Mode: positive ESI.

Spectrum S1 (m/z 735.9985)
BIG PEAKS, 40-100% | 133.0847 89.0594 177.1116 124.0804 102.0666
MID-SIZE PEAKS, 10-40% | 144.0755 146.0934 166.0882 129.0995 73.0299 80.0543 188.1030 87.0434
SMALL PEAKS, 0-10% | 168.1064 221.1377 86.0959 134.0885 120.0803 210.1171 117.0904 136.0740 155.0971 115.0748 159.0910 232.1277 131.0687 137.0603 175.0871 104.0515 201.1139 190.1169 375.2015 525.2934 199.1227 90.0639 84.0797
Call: Fragments with one fitting formula: 159.0910 C10H11N2+, 120.0803 C8H10N+, 117.0904 C6H13O2+, 115.0748 C6H11O2+, 89.0594 C4H9O2+, 87.0434 C4H7O2+, 86.0959 C5H12N+. Often a marker: 89.0594 (polyethylene glycol unit); isomers are possible. Retention 301 s.

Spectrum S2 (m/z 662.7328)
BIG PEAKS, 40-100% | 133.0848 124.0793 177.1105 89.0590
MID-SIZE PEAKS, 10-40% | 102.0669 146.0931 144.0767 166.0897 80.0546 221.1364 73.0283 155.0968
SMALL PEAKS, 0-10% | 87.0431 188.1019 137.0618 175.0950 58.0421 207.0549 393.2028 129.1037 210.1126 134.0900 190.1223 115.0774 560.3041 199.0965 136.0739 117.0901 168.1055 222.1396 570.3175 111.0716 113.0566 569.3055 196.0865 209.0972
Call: Fragments with one fitting formula: 89.0590 C4H9O2+, 87.0431 C4H7O2+, 73.0283 C3H5O2+. Often a marker: 89.0590 (polyethylene glycol unit); isomers are possible. Retention 306 s.

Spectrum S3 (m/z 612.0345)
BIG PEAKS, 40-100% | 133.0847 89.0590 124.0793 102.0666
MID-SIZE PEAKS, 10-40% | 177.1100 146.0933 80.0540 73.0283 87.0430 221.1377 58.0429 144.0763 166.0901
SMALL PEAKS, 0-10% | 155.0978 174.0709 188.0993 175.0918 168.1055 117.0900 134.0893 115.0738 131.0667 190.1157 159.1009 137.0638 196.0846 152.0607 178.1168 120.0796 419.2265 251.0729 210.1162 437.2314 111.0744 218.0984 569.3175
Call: Fragments with one fitting formula: 159.1009 C8H15O3+, 89.0590 C4H9O2+, 87.0430 C4H7O2+, 73.0283 C3H5O2+. Often a marker: 89.0590 (polyethylene glycol unit); isomers are possible. Retention 304 s.

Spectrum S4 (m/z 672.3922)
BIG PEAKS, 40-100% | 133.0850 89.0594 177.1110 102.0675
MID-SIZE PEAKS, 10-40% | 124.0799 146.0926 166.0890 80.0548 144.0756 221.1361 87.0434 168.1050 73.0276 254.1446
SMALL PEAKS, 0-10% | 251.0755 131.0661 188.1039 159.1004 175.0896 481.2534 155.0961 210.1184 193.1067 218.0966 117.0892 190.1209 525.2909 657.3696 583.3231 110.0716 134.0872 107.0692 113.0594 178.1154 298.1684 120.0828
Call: Fragments with one fitting formula: 89.0594 C4H9O2+, 87.0434 C4H7O2+, 73.0276 C3H5O2+. Often a marker: 89.0594 (polyethylene glycol unit); isomers are possible. Retention 304 s.

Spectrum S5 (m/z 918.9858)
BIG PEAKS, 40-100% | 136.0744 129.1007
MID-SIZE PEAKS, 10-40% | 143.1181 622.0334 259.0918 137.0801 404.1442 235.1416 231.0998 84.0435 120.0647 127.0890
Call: Fragments with one fitting formula: 120.0647 C4H10NO3+, 84.0435 C4H6NO+. Often a marker: 84.0435 (glutamate or glutamine fragment); isomers are possible. Retention 218 s.

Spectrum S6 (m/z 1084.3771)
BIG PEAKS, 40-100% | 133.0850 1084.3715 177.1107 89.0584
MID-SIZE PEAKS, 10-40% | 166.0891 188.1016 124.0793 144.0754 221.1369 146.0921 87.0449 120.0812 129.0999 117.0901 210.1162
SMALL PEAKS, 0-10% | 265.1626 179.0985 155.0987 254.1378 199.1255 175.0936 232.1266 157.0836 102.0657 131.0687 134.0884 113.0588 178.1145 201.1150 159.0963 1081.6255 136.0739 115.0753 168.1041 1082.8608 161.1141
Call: Fragments with one fitting formula: 115.0753 C6H11O2+, 102.0657 C3H8N3O+. Retention 296 s.

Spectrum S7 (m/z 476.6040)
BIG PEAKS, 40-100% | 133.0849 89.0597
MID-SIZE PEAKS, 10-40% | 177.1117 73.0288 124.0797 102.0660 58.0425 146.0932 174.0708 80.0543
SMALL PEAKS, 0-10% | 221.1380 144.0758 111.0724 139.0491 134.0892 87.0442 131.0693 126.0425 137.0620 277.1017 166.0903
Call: Fragments with one fitting formula: 139.0491 C6H7N2O2+, 89.0597 C4H9O2+, 87.0442 C4H7O2+. Often a marker: 89.0597 (polyethylene glycol unit); isomers are possible. Retention 248 s.

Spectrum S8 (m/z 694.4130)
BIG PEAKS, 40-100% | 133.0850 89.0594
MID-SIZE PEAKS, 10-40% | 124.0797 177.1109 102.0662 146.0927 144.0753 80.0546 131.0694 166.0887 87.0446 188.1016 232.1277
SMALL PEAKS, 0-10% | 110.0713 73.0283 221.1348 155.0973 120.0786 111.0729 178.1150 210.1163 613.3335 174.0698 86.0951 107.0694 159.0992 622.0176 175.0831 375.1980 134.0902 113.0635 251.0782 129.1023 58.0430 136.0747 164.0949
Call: Fragments with one fitting formula: 107.0694 C4H11O3+, 89.0594 C4H9O2+, 73.0283 C3H5O2+. Often a marker: 89.0594 (polyethylene glycol unit); isomers are possible. Retention 305 s.

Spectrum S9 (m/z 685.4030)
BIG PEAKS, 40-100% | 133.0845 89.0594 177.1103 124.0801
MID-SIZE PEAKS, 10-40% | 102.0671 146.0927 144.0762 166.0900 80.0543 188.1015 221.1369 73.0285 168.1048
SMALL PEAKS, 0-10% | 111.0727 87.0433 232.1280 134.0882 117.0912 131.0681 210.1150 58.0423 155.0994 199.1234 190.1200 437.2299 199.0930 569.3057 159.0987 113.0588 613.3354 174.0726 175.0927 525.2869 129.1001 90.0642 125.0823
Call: Fragments with one fitting formula: 89.0594 C4H9O2+, 87.0433 C4H7O2+, 73.0285 C3H5O2+. Often a marker: 89.0594 (polyethylene glycol unit); isomers are possible. Retention 303 s.

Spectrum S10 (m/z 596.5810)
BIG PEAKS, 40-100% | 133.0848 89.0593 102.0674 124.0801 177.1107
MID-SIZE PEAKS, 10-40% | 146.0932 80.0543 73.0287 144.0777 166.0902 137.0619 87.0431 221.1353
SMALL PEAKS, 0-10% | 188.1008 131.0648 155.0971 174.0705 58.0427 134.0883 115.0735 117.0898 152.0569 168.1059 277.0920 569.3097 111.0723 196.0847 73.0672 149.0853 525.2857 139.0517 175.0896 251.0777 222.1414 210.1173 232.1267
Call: Fragments with one fitting formula: 89.0593 C4H9O2+, 87.0431 C4H7O2+, 73.0287 C3H5O2+. Often a marker: 89.0593 (polyethylene glycol unit); isomers are possible. Retention 303 s.

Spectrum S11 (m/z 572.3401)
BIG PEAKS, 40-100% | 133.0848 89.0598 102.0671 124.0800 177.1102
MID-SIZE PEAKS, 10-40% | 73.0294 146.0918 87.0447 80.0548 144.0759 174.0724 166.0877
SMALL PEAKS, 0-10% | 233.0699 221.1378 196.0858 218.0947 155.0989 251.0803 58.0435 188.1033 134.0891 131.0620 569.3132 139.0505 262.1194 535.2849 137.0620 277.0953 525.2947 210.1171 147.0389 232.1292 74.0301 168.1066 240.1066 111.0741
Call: Fragments with one fitting formula: 89.0598 C4H9O2+. Often a marker: 89.0598 (polyethylene glycol unit); isomers are possible. Retention 302 s.

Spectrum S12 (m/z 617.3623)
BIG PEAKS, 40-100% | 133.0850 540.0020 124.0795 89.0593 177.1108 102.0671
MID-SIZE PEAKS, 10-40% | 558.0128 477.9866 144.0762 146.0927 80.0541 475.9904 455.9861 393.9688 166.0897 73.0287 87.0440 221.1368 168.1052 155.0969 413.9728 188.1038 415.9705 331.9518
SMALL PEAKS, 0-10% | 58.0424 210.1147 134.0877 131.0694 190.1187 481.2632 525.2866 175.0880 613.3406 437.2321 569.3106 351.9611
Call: Fragments with one fitting formula: 89.0593 C4H9O2+, 87.0440 C4H7O2+, 73.0287 C3H5O2+. Often a marker: 89.0593 (polyethylene glycol unit); isomers are possible. Retention 300 s.

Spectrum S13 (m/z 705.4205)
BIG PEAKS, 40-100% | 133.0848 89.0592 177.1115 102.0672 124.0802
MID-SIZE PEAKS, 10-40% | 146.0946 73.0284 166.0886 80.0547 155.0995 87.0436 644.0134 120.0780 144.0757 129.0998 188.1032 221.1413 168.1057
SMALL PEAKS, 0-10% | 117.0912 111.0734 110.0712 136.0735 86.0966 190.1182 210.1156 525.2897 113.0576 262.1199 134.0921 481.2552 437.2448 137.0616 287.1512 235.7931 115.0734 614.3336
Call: Fragments with one fitting formula: 89.0592 C4H9O2+, 87.0436 C4H7O2+, 86.0966 C5H12N+, 73.0284 C3H5O2+. Often a marker: 89.0592 (polyethylene glycol unit); isomers are possible. Retention 301 s.

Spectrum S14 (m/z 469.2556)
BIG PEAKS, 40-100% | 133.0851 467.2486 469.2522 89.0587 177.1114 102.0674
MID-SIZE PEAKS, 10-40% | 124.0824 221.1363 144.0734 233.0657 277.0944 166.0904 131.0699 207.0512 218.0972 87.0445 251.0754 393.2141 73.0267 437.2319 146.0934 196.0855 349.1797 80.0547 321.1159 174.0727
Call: Fragments with one fitting formula: 89.0587 C4H9O2+. Often a marker: 89.0587 (polyethylene glycol unit); isomers are possible. Retention 247 s.

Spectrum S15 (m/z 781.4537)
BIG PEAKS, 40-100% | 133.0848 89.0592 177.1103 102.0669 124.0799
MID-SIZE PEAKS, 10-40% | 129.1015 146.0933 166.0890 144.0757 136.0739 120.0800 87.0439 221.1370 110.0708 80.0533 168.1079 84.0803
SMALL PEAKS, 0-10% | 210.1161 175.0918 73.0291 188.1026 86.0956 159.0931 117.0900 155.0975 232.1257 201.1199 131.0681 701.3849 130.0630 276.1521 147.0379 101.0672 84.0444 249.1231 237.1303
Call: Fragments with one fitting formula: 129.1015 C6H13N2O+, 120.0800 C8H10N+, 110.0708 C5H8N3+, 89.0592 C4H9O2+, 87.0439 C4H7O2+, 86.0956 C5H12N+, 84.0803 C5H10N+. Often a marker: 120.0800 (phenylalanine immonium), 89.0592 (polyethylene glycol unit); isomers are possible. Retention 299 s.

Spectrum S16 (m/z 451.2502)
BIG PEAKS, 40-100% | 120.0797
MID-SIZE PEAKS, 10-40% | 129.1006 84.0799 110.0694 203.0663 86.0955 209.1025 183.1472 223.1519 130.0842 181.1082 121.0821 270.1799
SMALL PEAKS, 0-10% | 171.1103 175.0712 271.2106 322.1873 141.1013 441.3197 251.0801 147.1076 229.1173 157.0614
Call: Fragments with one fitting formula: 141.1013 C7H13N2O+, 120.0797 C8H10N+, 86.0955 C5H12N+, 84.0799 C5H10N+. Often a marker: 120.0797 (phenylalanine immonium), 86.0955 (leucine or isoleucine immonium), 84.0799 (lysine or pipecolate immonium); isomers are possible. Retention 211 s.

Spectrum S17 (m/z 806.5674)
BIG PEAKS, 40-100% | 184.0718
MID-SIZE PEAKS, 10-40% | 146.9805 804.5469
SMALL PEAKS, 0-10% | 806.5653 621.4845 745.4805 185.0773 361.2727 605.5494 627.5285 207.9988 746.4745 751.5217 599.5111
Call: Ion C46H81NO8P+, likely [M+H]+ of C46H80NO8P; structure open. Class: Glycerophospholipids. A better scan would help confirm this. Estimated probability 0.81. Retention 540 s.
Fragment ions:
- 806.5653 precursor
- 627.5285 C41H71O4+
- 361.2727 C23H37O3+
- 207.9988 C5H7NO6P+
- 184.0718 C5H15NO4P+

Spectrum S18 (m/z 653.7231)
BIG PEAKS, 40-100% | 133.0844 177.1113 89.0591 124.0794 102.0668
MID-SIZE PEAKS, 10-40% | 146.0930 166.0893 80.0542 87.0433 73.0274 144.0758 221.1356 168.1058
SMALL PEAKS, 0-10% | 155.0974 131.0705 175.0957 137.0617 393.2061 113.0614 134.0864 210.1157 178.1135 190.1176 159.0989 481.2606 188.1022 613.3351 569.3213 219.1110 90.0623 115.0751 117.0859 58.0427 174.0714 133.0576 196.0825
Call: Fragments with one fitting formula: 89.0591 C4H9O2+, 87.0433 C4H7O2+, 73.0274 C3H5O2+. Often a marker: 89.0591 (polyethylene glycol unit); isomers are possible. Retention 306 s.

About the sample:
Sample origin: Homo sapiens
Instrument: impact
Sample metadata: clinical group: inflammatory bowel disease; material: intestinal biopsy
MassIVE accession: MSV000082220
